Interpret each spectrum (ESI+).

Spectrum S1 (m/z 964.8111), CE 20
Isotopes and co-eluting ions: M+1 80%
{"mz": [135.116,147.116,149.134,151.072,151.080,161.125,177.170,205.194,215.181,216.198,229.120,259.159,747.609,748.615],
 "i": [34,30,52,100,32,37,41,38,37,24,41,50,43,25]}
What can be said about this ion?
Fragments with one fitting formula: 149.134 C11H17+. No confident formula. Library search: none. Eluted at 534 s.

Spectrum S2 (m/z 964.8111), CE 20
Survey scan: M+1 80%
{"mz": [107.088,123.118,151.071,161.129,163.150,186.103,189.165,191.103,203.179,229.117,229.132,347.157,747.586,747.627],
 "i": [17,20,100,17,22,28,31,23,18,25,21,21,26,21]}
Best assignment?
Fragments with one fitting formula: 163.150 C12H19+, 123.118 C9H15+. No confident formula. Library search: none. Eluted at 534 s.

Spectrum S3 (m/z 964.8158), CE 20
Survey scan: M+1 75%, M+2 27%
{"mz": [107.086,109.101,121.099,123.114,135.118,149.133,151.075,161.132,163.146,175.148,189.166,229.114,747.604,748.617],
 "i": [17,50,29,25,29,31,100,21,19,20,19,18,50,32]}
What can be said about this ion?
Fragments with one fitting formula: 149.133 C11H17+, 135.118 C10H15+, 107.086 C8H11+. No confident formula. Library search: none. Eluted at 530 s.

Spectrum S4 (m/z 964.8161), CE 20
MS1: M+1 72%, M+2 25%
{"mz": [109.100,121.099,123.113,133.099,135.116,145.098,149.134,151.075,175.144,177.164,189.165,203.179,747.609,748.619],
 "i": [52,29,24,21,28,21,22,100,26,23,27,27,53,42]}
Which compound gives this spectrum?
Fragments with one fitting formula: 149.134 C11H17+. No confident formula. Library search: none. Eluted at 526 s.

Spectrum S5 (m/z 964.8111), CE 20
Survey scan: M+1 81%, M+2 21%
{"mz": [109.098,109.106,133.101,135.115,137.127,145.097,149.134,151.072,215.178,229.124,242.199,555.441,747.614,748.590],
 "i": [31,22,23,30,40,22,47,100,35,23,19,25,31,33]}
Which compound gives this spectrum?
No confident formula. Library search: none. Eluted at 535 s.

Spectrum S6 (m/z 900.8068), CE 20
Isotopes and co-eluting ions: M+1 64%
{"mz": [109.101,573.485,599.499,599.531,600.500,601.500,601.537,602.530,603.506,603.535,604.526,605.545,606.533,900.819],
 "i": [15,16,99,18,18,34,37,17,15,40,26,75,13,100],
 "assignment": ["C8H13+","C37H65O4+","C39H67O4+","C36H71O6+","","","C36H73O6+","C35H72NO6+","","C39H71O4+","C38H70NO4+","C39H73O4+","",""]}
What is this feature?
Tentative composition C57H106NO6+. Class: Glycerolipids. Confidence 0.74. Eluted at 524 s.

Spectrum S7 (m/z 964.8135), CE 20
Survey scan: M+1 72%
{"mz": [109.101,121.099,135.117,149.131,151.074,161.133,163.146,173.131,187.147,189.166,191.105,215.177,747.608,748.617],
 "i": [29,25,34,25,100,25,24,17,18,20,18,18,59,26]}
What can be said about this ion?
No confident formula. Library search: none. Eluted at 529 s.

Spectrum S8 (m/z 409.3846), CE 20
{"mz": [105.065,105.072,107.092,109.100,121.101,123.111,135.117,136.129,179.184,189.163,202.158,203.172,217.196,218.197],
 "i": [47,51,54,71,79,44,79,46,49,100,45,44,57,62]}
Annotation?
Fragments with one fitting formula: 135.117 C10H15+. Formula candidates: C30H49+ (39% of fragment height). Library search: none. Eluted at 527 s.

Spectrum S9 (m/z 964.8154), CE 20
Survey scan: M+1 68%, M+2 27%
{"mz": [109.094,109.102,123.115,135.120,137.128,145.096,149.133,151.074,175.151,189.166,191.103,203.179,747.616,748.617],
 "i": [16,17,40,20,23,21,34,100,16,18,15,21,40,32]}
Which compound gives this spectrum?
Fragments with one fitting formula: 109.102 C8H13+. No confident formula. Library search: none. Eluted at 532 s.

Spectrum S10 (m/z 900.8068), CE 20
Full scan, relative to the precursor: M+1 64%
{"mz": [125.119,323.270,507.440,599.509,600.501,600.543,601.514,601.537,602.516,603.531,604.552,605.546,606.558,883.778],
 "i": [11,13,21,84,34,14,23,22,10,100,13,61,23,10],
 "assignment": ["","C24H35+","C32H59O4+","C39H67O4+","C38H66NO4+","","C39H69O4+","C36H73O6+","","C39H71O4+","C35H74NO6+","C39H73O4+","","C57H103O6+ (NH3 lost)"]}
Annotation?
Tentative composition C57H106NO6+. Class: Glycerolipids. Confidence 0.74. Eluted at 524 s.

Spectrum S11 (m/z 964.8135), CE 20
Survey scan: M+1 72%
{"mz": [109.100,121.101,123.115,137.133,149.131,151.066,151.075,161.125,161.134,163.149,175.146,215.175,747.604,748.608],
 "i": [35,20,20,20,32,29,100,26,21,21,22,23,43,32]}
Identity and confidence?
Fragments with one fitting formula: 137.133 C10H17+. No confident formula. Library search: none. Eluted at 528 s.

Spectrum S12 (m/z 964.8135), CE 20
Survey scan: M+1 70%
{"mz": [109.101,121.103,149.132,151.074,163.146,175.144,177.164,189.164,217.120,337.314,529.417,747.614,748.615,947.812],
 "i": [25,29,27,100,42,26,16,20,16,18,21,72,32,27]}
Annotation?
Fragments with one fitting formula: 121.103 C9H13+. No confident formula. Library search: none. Eluted at 531 s.

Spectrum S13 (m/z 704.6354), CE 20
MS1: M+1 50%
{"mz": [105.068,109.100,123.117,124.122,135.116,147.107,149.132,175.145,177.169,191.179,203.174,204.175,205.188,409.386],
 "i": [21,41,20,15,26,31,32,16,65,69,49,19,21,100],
 "assignment": ["","C8H13+","C9H15+","","C10H15+","","C11H17+","","","C14H23+","","C14H22N+","","C30H49+"]}
Annotation?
Tentative composition C48H82NO2+. Confidence 0.53. Eluted at 526 s.

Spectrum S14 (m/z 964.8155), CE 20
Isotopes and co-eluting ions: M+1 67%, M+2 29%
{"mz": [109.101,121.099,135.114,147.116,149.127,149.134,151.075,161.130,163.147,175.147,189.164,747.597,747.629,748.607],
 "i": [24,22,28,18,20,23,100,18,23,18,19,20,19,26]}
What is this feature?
Fragments with one fitting formula: 149.134 C11H17+, 149.127 C6H17N2O2+. No confident formula. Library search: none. Eluted at 525 s.

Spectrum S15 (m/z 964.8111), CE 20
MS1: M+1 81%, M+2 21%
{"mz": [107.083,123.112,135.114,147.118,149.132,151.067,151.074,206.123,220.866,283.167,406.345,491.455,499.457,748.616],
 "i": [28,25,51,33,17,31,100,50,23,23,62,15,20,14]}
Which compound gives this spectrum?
No confident formula. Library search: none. Eluted at 536 s.

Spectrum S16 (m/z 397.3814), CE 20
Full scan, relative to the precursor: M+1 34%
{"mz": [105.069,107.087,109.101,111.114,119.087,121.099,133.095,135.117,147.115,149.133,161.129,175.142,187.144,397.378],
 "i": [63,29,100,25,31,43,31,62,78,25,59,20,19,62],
 "assignment": ["C8H9+","C8H11+","C8H13+","","","","","C10H15+","C11H15+","C11H17+","","","",""]}
Identity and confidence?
Tentative composition C29H49+. Possibly formed in the source. Confidence 0.80. Eluted at 538 s.

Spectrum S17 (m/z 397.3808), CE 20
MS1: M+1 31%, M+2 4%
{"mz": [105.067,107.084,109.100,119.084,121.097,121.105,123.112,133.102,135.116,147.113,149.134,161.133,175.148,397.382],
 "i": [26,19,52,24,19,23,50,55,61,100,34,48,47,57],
 "assignment": ["","","C8H13+","C9H11+","","","","C10H13+","C10H15+","","","C12H17+","C13H19+","precursor"]}
What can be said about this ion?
The ion is C29H49+. Possibly formed in the source. Confidence 0.95. Eluted at 537 s.

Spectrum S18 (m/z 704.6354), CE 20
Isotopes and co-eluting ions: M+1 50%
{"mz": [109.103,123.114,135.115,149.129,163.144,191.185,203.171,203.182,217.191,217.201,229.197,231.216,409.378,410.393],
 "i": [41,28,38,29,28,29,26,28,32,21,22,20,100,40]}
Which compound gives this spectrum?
Tentative composition C48H82NO2+. This scan alone may not settle the call. Much of the strong signal is not assigned to this ion. Eluted at 527 s.

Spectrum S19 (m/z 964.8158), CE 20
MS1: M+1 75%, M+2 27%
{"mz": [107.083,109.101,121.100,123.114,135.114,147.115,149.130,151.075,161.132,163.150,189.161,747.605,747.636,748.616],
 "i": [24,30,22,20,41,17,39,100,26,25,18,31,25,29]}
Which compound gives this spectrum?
Fragments with one fitting formula: 163.150 C12H19+. No confident formula. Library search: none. Eluted at 530 s.

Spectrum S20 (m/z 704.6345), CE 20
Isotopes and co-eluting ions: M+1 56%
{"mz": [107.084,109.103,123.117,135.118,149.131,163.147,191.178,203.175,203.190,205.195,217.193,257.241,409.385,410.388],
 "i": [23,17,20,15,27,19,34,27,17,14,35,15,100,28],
 "assignment": ["C8H11+","","C9H15+","C10H15+","C11H17+","C12H19+","C14H23+","","","C15H25+","C16H25+","","C30H49+",""]}
What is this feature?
Likely formula C48H78O2 ([M+NH4]+, ion C48H82NO2+). Confidence 0.89. Eluted at 525 s.
Chance of each structure for C48H78O2 [M+NH4]+: C=C(C)C1CCC2(C)CCC3(C)C(CCC4C5(C)CCC(OC(=O)CCCCCCCC=CCC=CCC=CCC)C(C)(C)C5CCC43C)C12 5%; CCCCCC=CCC=CCC=CCCCCC(=O)OC1CCC2(C)C3=C(CCC2C1(C)C)C1(C)CCC(C(C)CCC=C(C)C)C1(C)CC3 4%; CCC=CCC=CCC=CCCCCCCCC(=O)OC1CCC2(C)C(CCC3(C)C2CC=C2C4C(C)C(C)CCC4(C)CCC23C)C1(C)C 4%; none of these 87%

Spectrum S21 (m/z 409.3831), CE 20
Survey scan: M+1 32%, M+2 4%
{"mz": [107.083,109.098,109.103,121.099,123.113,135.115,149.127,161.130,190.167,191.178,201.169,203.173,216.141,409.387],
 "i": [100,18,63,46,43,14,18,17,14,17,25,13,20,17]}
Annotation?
Tentative composition C30H49+. Much of the strong signal is not assigned to this ion. Eluted at 526 s.

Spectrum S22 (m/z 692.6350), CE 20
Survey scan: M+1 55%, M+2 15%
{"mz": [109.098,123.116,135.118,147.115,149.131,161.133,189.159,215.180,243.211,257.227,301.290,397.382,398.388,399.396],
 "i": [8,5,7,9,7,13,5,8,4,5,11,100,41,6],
 "assignment": ["","C9H15+","C10H15+","C11H15+","C11H17+","C12H17+","","C16H23+","C18H27+","C19H29+","C22H37+","C29H49+","","C29H51+"]}
Annotation?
Tentatively CCCCCC=CCC=CCC=CCCCCC(=O)OC1CCC2(C)C(=CCC3C2CCC2(C)C(C(C)CCC(CC)C(C)C)CCC32)C1 or a related isomer (C47H78O2, [M+NH4]+). Confidence 0.63. Eluted at 535 s.
Chance of each structure for C47H78O2 [M+NH4]+: CCCCCC=CCC=CCC=CCCCCC(=O)OC1CCC2(C)C(=CCC3C2CCC2(C)C(C(C)CCC(CC)C(C)C)CCC32)C1 63%; none of these 37%

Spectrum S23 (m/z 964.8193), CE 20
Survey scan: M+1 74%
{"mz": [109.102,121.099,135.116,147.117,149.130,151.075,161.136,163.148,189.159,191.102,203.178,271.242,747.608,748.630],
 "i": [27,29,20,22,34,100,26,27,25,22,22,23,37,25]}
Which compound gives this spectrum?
Fragments with one fitting formula: 109.102 C8H13+. No confident formula. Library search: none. Eluted at 524 s.

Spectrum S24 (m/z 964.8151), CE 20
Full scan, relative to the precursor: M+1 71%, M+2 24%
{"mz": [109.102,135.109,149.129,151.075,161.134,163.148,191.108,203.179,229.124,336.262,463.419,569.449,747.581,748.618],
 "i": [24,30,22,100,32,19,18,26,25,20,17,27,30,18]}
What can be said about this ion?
Fragments with one fitting formula: 109.102 C8H13+. No confident formula. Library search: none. Eluted at 533 s.

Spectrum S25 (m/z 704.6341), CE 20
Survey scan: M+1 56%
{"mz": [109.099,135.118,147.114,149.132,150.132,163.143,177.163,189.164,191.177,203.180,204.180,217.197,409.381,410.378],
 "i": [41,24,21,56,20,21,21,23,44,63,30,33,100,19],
 "assignment": ["","C10H15+","","C11H17+","","","C13H21+","C14H21+","","C15H23+","","C16H25+","C30H49+","C29H48N+"]}
Best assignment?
Likely formula C48H78O2 ([M+NH4]+, ion C48H82NO2+). Confidence 0.89. Eluted at 523 s.

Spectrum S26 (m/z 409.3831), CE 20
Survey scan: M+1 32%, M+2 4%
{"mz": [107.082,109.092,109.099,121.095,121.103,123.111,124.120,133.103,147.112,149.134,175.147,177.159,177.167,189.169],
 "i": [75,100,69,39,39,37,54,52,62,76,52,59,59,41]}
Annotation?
Tentative composition C30H49+. Possibly formed in the source. Much of the strong signal is not assigned to this ion. Eluted at 525 s.

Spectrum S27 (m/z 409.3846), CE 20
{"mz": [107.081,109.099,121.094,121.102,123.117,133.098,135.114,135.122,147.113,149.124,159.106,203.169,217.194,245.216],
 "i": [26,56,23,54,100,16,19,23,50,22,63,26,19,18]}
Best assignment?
The ion is C30H49+. This scan alone may not settle the call. Much of the strong signal is not assigned to this ion. Eluted at 526 s.

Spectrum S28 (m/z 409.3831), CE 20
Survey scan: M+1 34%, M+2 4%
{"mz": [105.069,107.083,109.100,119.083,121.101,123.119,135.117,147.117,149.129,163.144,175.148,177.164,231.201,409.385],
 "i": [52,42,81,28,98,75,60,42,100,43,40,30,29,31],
 "assignment": ["C8H9+","","C8H13+","","C9H13+","","C10H15+","C11H15+","","","C13H19+","C13H21+","","precursor"]}
What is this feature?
Tentative composition C30H49+. Confidence 0.84. Eluted at 523 s.

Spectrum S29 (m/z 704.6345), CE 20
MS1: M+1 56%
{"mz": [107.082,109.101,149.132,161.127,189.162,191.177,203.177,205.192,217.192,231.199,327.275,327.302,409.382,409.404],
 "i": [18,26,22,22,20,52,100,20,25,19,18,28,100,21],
 "assignment": ["","C8H13+","C11H17+","","C14H21+","","C15H23+","","","","","C24H39+","C30H49+","C27H53O2+"]}
What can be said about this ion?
Tentative composition C48H82NO2+. Confidence 0.55. Eluted at 525 s.

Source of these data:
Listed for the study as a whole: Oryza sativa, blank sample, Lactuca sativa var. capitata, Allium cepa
Acquired on: Waters Xevo G2 Q-Tof
Run details: organism: Houttuynia cordata; tissue: shoot system
Data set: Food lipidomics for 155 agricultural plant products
